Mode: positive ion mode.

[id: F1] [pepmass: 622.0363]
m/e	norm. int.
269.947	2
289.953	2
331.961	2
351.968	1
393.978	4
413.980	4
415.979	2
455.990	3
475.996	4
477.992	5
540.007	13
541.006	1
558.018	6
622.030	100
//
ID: Likely inorganic or metal-containing ion. Estimated probability 0.80. Eluted at 1.6 min.

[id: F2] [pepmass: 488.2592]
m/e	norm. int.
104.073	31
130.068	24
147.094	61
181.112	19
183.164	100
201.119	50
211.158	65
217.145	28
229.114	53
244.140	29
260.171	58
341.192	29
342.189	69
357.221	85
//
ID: Ion formula probably C21H38N5O6S+. This scan alone may not settle the call. Estimated probability 0.59. Eluted at 2.1 min.
Peak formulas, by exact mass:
104.073: C4H10NO2+
130.068: C6H12NS+
181.112: C5H17N4OS+
201.119: C8H17N4S+
211.158: C10H19N4O+

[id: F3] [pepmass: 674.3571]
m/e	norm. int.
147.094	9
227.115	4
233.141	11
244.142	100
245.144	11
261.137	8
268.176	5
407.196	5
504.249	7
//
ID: C32H48N7O9+; most likely C32H47N7O9 as [M+H]+. No structure assigned. This scan alone may not settle the call. Estimated probability 0.85. Eluted at 2.4 min.
Peak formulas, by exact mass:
147.094: C9H11N2+
244.142: C9H18N5O3+
Possible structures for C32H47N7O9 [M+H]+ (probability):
CC(N)C(=O)NC(C(=O)N1CCCC1C(=O)NC(Cc1ccc(O)cc1)C(=O)N1CCCC1C(=O)NC(CCC(N)=O)C(=O)O)C(C)C 37%
something else 63%

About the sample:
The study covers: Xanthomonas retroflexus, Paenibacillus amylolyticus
MS platform: microTOF LC
Study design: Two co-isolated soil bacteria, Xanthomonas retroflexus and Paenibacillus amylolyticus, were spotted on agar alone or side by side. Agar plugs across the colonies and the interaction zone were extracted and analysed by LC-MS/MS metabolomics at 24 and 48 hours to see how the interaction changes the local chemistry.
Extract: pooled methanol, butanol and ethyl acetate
Time: 48 h
Medium: 50% tryptic soy agar
Study: Two-Species interaction through pH stabilisation
Tags: Metabolomics, Bacteria
